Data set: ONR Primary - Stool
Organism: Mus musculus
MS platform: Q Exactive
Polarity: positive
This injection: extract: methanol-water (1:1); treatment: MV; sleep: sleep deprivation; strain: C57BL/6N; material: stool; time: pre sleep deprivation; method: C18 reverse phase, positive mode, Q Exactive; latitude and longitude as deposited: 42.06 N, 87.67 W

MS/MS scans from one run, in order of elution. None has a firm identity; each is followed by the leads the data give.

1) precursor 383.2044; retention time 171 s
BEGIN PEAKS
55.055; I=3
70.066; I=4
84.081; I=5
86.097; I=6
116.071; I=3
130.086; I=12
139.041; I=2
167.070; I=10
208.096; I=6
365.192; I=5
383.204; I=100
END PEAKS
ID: Tentative formulas, best first: C14H32N4O6P+ (score 0.08, explains 90%). Fragments with one fitting formula: 130.086 C6H12NO2+, 116.071 C5H10NO2+, 86.097 C5H12N+, 84.081 C5H10N+, 70.066 C4H8N+, 55.055 C4H7+.

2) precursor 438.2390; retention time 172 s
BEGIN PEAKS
54.956; I=3
54.997; I=3
61.070; I=3
70.065; I=7 (C4H8N+)
72.081; I=16 (C4H10N+)
84.081; I=7 (C5H10N+)
86.097; I=5 (C5H12N+)
100.101; I=3
107.049; I=38 (C7H7O+)
116.071; I=4 (C5H10NO2+)
147.044; I=4 (C9H7O2+)
155.118; I=4 (C8H15N2O+)
156.077; I=3 (C6H10N3O2+)
187.039; I=5 (C11H7O3+)
244.096; I=5 (C14H14NO3+)
265.085; I=6 (C17H13O3+)
266.899; I=4
276.244; I=4
322.144; I=6 (C20H20NO3+)
350.138; I=74 (C21H20NO4+ (C4H12N2 lost))
351.143; I=13
364.151; I=3
438.239; I=100 (C25H32N3O4+ (precursor))
END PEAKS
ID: [M+H]+ of C25H31N3O4; a weak lead is Lunarine, O=C1CCC23C=CC(=O)NCCCCNCCCNC(=O)C=Cc4ccc(c2c4)OC3C1 or something close to it.
Ranked candidates for C25H31N3O4 [M+H]+: Lunarine, O=C1CCC23C=CC(=O)NCCCCNCCCNC(=O)C=Cc4ccc(c2c4)OC3C1 (0.38); none of these (0.62)

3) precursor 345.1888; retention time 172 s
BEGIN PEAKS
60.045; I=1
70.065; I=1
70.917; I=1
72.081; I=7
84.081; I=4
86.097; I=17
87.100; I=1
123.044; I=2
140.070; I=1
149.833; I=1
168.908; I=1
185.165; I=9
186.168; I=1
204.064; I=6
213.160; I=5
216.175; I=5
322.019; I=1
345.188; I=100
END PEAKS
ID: Fragments with one fitting formula: 123.044 C7H7O2+, 86.097 C5H12N+, 84.081 C5H10N+, 72.081 C4H10N+, 70.065 C4H8N+, 60.045 C2H6NO+.

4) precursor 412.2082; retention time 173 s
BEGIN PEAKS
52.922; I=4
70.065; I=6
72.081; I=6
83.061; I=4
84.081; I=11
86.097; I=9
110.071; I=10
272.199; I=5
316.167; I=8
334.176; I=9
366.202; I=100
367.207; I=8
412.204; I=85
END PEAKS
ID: Tentative formulas, best first: C19H30N3O7+ (score 0.83, explains 80%). The first would be C19H29N3O7 as [M+H]+. Under C19H30N3O7+: peaks explained: 366.202 C18H28N3O5+, 334.176 C17H24N3O4+, 110.071 C5H8N3+, 86.097 C5H12N+, 84.081 C5H10N+, 83.061 C4H7N2+, 72.081 C4H10N+, 70.065 C4H8N+. Precursor loses CH2O2 to 366.202.

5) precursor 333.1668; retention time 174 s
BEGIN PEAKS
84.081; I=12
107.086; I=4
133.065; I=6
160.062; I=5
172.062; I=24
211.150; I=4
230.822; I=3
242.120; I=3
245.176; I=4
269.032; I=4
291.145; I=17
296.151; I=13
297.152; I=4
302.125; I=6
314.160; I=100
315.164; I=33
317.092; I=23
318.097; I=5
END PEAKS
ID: Tentative composition C15H21N6O3+. A better scan would help confirm this.

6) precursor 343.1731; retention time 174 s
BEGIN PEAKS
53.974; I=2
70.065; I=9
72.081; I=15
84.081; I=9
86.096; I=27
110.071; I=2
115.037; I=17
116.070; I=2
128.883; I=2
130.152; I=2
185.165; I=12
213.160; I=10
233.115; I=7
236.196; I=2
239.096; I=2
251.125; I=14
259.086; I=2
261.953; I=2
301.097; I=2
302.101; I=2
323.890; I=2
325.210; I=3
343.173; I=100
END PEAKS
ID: Fragments with one fitting formula: 116.070 C5H10NO2+, 110.071 C5H8N3+, 86.096 C5H12N+, 84.081 C5H10N+, 72.081 C4H10N+, 70.065 C4H8N+.

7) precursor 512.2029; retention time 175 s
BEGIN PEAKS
70.065; I=17 (C4H8N+)
72.081; I=3
82.042; I=3
86.097; I=6 (C5H12N+)
117.157; I=4
136.075; I=4
140.070; I=25 (C7H10NO2+)
148.076; I=25 (C9H10NO+)
152.070; I=5 (C8H10NO2+)
156.077; I=4
187.144; I=4 (C9H19N2O2+)
212.073; I=4
219.173; I=4
239.120; I=6
261.125; I=7
267.113; I=5 (C16H15N2O2+)
281.126; I=5
287.139; I=32 (C16H19N2O3+)
299.139; I=25 (C17H19N2O3+)
313.119; I=4 (C17H17N2O4+)
315.261; I=3
319.150; I=3
327.134; I=100 (C18H19N2O4+)
353.114; I=22 (C19H17N2O5+)
468.213; I=8 (C25H30N3O6+ (CO2 lost))
END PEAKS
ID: Tentative composition C26H30N3O8+.

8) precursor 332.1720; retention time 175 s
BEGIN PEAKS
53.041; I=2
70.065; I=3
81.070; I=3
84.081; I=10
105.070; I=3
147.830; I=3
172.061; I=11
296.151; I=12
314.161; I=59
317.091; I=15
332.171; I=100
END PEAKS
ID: Precursor loses H2O to 314.161, 2 H2O to 296.151. Fragments with one fitting formula: 84.081 C5H10N+, 81.070 C6H9+, 70.065 C4H8N+.

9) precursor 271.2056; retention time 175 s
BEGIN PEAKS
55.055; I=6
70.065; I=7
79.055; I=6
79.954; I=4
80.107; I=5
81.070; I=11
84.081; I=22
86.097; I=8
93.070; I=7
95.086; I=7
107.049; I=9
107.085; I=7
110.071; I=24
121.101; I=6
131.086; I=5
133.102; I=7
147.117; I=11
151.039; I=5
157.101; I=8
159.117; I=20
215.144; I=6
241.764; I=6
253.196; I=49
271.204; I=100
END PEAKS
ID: Precursor loses H2O to 253.196, C4H8 to 215.144. Fragments with one fitting formula: 159.117 C12H15+, 157.101 C12H13+, 147.117 C11H15+, 133.102 C10H13+, 131.086 C10H11+, 121.101 C9H13+, 107.085 C8H11+, 107.049 C7H7O+, 95.086 C7H11+, 93.070 C7H9+, 81.070 C6H9+, 79.055 C6H7+, 70.065 C4H8N+, 55.055 C4H7+.

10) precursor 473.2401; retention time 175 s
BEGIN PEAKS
69.919; I=4
70.065; I=9 (C4H8N+)
72.081; I=24 (C4H10N+)
84.044; I=6 (C4H6NO+)
84.081; I=8 (C5H10N+)
86.097; I=40 (C5H12N+)
110.070; I=5
114.103; I=23 (C5H12N3+)
115.086; I=12 (C5H11N2O+)
129.102; I=8 (C6H13N2O+)
130.086; I=7 (C6H12NO2+)
132.102; I=5 (C6H14NO2+)
185.164; I=9 (C10H21N2O+)
186.876; I=5
201.125; I=6
213.160; I=10 (C11H21N2O2+)
219.065; I=9 (C12H11O4+)
243.134; I=9 (C11H19N2O4+)
253.780; I=5
255.102; I=23 (C16H15O3+)
271.202; I=9 (C14H27N2O3+)
297.111; I=20 (C18H17O4+)
368.186; I=7 (C22H26NO4+)
396.181; I=7 (C23H26NO5+ (CH7N3O lost))
410.208; I=7 (C23H28N3O4+ (CH5NO2 lost))
438.201; I=18 (C24H28N3O5+ (H2O + NH3 lost))
473.241; I=100 (C24H33N4O6+ (precursor))
END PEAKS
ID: Likely formula C24H32N4O6 ([M+H]+, ion C24H33N4O6+). A better scan would help confirm this.

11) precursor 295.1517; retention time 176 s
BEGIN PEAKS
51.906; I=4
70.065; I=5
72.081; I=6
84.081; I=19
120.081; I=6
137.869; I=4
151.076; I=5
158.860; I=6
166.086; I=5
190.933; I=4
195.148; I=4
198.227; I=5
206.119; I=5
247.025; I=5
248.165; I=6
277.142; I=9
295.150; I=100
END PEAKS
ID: Precursor loses H2O to 277.142. Fragments with one fitting formula: 120.081 C8H10N+, 84.081 C5H10N+, 72.081 C4H10N+, 70.065 C4H8N+.

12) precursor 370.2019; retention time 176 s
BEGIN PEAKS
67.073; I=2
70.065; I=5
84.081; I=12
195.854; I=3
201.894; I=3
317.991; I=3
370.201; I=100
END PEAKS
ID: Tentative formulas, best first: C22H28NO4+ (score 0.22, explains 45%). Fragments with one fitting formula: 84.081 C5H10N+, 70.065 C4H8N+.

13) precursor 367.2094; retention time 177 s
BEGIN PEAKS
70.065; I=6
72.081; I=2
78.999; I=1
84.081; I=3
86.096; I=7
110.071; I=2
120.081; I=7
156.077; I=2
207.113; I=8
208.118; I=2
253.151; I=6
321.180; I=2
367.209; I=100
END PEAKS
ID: Fragments with one fitting formula: 156.077 C6H10N3O2+, 120.081 C8H10N+, 110.071 C5H8N3+, 86.096 C5H12N+, 84.081 C5H10N+, 72.081 C4H10N+, 70.065 C4H8N+.

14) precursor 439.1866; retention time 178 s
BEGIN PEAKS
72.081; I=44 (C4H10N+)
147.044; I=22 (C9H7O2+)
201.054; I=100 (C12H9O3+)
202.058; I=7
204.102; I=26 (C12H14NO2+)
256.060; I=72 (C14H10NO4+)
257.064; I=6
265.086; I=4
275.175; I=4
291.065; I=11 (C18H11O4+)
292.201; I=11
298.107; I=22 (C17H16NO4+)
315.135; I=7 (C17H19N2O4+)
323.091; I=54 (C19H15O5+)
324.095; I=5
394.164; I=4 (C23H24NO5+ (CH3NO lost))
422.159; I=40 (C24H24NO6+ (NH3 lost))
423.162; I=5
439.187; I=73 (C24H27N2O6+ (precursor))
END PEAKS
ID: Likely formula C24H26N2O6 ([M+H]+, ion C24H27N2O6+).

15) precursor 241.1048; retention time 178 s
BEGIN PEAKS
67.055; I=5 (C5H7+)
79.054; I=10 (C6H7+)
81.070; I=16 (C6H9+)
84.081; I=5
86.096; I=5
93.070; I=13 (C7H9+)
95.086; I=5 (C7H11+)
97.065; I=9 (C6H9O+)
107.049; I=100 (C7H7O+)
109.065; I=5 (C7H9O+)
111.044; I=10 (C6H7O2+)
117.070; I=5 (C9H9+)
121.065; I=36 (C8H9O+)
131.049; I=11 (C9H7O+)
131.085; I=5 (C10H11+)
141.070; I=6
145.101; I=13
149.132; I=5
159.117; I=25
164.071; I=12
169.101; I=20
177.127; I=23
187.112; I=32
195.099; I=14 (C9H16NaO3+ (CH2O2 lost))
195.137; I=8
205.122; I=49
223.133; I=12
241.105; I=80 (C10H18NaO5+ (precursor))
END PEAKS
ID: Tentative composition C10H18NaO5+. Another ion of the same compound would help confirm this.

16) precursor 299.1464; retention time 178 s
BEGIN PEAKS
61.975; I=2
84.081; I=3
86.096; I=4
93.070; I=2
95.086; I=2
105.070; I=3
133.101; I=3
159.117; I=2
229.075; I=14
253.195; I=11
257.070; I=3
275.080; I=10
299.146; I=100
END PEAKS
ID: Fragments with one fitting formula: 159.117 C12H15+, 133.101 C10H13+, 105.070 C8H9+, 95.086 C7H11+, 93.070 C7H9+, 86.096 C5H12N+, 84.081 C5H10N+.

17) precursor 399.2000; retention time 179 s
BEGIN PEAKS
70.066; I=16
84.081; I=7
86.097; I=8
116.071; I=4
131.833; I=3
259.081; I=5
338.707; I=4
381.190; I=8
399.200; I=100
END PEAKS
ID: Tentative formulas, best first: C19H28N4NaO4+ (score 0.14, explains 82%). Precursor loses H2O to 381.190. Fragments with one fitting formula: 116.071 C5H10NO2+, 86.097 C5H12N+, 84.081 C5H10N+, 70.066 C4H8N+.

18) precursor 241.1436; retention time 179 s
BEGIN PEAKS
50.067; I=4
79.054; I=4 (C6H7+)
81.070; I=23 (C6H9+)
84.081; I=5
85.893; I=4
91.055; I=5 (C7H7+)
93.070; I=5 (C7H9+)
97.065; I=5 (C6H9O+)
107.049; I=100 (C7H7O+)
121.065; I=36 (C8H9O+)
141.069; I=6 (C11H9+)
145.101; I=7 (C11H13+ (C2H8O4 lost))
159.117; I=26 (C12H15+ (CH6O4 lost))
169.101; I=6 (C13H13+ (H8O4 lost))
177.128; I=9 (C12H17O+ (CH2O2 + H2O lost))
181.047; I=11
187.112; I=20 (C13H15O+ (3 H2O lost))
205.122; I=27 (C13H17O2+ (2 H2O lost))
214.242; I=5
241.142; I=35 (C13H21O4+ (precursor))
END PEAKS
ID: Likely formula C13H20O4 ([M+H]+, ion C13H21O4+).

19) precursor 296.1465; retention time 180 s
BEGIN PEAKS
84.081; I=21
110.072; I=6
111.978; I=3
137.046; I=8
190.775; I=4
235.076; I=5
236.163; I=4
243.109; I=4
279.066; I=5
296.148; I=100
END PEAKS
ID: Tentative composition C19H22NS+. A better scan would help confirm this.
